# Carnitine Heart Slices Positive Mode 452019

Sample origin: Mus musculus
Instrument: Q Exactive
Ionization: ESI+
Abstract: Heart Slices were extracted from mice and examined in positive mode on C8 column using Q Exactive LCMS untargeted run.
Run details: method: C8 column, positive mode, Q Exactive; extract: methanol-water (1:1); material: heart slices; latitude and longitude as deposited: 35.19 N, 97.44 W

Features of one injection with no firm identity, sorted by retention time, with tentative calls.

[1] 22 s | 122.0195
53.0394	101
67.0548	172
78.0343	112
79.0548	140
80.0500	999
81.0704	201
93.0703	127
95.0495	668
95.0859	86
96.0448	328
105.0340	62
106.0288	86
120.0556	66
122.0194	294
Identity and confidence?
Not annotated.

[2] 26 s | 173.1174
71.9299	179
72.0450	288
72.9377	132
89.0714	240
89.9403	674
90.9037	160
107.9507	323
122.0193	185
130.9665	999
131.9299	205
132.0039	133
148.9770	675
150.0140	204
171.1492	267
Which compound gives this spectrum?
Tentative composition C9H17O3+. This spectrum alone may not be enough to confirm it. Much of the strong signal is not assigned to this ion.

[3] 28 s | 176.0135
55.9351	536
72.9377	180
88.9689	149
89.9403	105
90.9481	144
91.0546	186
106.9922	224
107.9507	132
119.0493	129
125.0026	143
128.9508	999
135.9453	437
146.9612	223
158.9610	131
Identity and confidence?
Likely inorganic or metal-containing ion.

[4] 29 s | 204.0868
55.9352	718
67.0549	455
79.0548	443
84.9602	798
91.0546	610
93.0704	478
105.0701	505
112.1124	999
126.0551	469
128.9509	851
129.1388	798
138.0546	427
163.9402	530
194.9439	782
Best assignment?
Tentative composition C8H14NO5+. This scan alone may not settle the call. Much of the strong signal is not assigned to this ion.

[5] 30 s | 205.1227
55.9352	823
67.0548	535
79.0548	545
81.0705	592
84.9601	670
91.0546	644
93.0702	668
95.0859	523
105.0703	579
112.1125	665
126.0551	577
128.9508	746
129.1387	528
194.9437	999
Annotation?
Small ions: 129.1387 C7H17N2+, 112.1125 C7H14N+, 105.0703 C8H9+, 95.0859 C7H11+, 93.0702 C7H9+, 91.0546 C7H7+, 81.0705 C6H9+, 79.0548 C6H7+, 67.0548 C5H7+. Often a marker: 91.0546 (benzyl or tropylium); isomers are possible.

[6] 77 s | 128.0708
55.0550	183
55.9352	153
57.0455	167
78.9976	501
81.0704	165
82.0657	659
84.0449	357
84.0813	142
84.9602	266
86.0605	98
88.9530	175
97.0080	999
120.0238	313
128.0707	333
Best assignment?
Tentative composition C6H10NO2+.

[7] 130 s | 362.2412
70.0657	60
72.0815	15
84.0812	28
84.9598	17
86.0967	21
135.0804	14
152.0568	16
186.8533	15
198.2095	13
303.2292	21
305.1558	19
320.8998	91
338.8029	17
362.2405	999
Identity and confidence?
Small ions: 86.0967 C5H12N+, 84.0812 C5H10N+, 72.0815 C4H10N+, 70.0657 C4H8N+. Often a marker: 86.0967 (leucine or isoleucine immonium), 84.0812 (lysine or pipecolate immonium), 70.0657 (proline immonium); isomers are possible.

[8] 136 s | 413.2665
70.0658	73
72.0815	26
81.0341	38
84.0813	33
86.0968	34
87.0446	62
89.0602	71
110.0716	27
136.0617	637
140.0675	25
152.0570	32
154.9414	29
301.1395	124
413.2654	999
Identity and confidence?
Small ions: 89.0602 C4H9O2+, 87.0446 C4H7O2+, 86.0968 C5H12N+, 84.0813 C5H10N+, 81.0341 C5H5O+, 70.0658 C4H8N+.

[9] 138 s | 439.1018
70.0657	122	C4H8N+
81.0341	233	C5H5O+
84.0812	103	C5H10N+
86.0969	173	C5H12N+
89.0601	131	C4H9O2+
98.9846	112	H4O4P+
99.0447	65	C5H7O2+
120.0810	62	C8H10N+
136.0617	184	C4H10NO4+
172.0873	62	C10H10N3+
243.0872	165
341.1234	110
437.2361	119
439.1005	999	C17H20N4O8P+ precursor
Identity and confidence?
C17H20N4O8P+; most likely C17H19N4O8P as [M+H]+. No structure assigned. This scan alone may not settle the call.
Structure candidates for C17H19N4O8P [M+H]+, most likely first: Cc1cc2nc3c(O)nc(=O)nc-3n(CC(O)C(O)C3COP(=O)(O)O3)c2cc1C (12%); Cc1cc2nc3c(=O)[nH]c(=O)nc-3n(CC(O)C3OP(=O)(O)OCC3O)c2cc1C (in silico) (3%); other (85%)

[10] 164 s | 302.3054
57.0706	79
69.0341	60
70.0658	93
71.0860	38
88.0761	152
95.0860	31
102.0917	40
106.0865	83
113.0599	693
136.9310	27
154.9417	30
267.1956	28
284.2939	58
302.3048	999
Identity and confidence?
Ion formula C18H40NO2+; adduct and structure open.

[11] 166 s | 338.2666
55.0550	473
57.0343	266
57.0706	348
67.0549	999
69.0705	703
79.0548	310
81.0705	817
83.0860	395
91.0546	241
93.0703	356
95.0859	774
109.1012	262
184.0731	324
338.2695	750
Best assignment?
Small ions: 109.1012 C8H13+, 95.0859 C7H11+, 93.0703 C7H9+, 91.0546 C7H7+, 83.0860 C6H11+, 81.0705 C6H9+, 79.0548 C6H7+, 69.0705 C5H9+, 67.0549 C5H7+, 57.0706 C4H9+, 57.0343 C3H5O+, 55.0550 C4H7+. Often a marker: 91.0546 (benzyl or tropylium); isomers are possible.

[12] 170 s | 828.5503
70.0658	384	C4H8N+
72.0814	197	C4H10N+
84.0449	145	C4H6NO+
84.0813	343	C5H10N+
86.0969	999	C5H12N+
91.0546	138	C7H7+
110.0716	160
120.0810	180	C8H10N+
124.9999	159
129.1023	178
146.9817	312	C2H5NaO4P+
184.0734	686
645.4843	221
769.4774	121	C43H71NaO8P+ (C3H9N lost)
What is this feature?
C46H80NNaO8P+; most likely C46H80NO8P as [M+Na]+. No structure assigned. Likely class: Glycerophospholipids. This scan alone may not settle the call.

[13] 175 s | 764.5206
60.0815	65	C3H10N+
71.0735	32
86.0969	332	C5H12N+
87.1001	33
91.0546	32
98.9845	33
124.9999	215	C2H6O4P+
184.0733	999	C5H15NO4P+
185.0768	117
186.0777	42
623.5024	60
Which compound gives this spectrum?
Tentative composition C43H75NO8P+. Likely class: Glycerophospholipids.

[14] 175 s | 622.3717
57.0706	49	C4H9+
60.0815	73	C3H10N+
67.0548	37
71.0735	33
81.0704	32
86.0969	358	C5H12N+
95.0859	31
98.9845	46	H4O4P+
124.9999	225	C2H6O4P+
184.0733	999	C5H15NO4P+
185.0770	51
341.3040	37
Identity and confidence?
C30H57NO10P+; most likely C30H56NO10P as [M+H]+. No structure assigned. Likely class: Glycerophospholipids.

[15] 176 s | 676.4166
60.0815	64	C3H10N+
71.0735	36
86.0969	353	C5H12N+
98.9844	32
104.1073	37
124.9999	221	C2H6O4P+
184.0733	999	C5H15NO4P+
185.0771	46
Identity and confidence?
A weak lead: PC 26:3;O2, C34H62NO10P, [M+H]+.
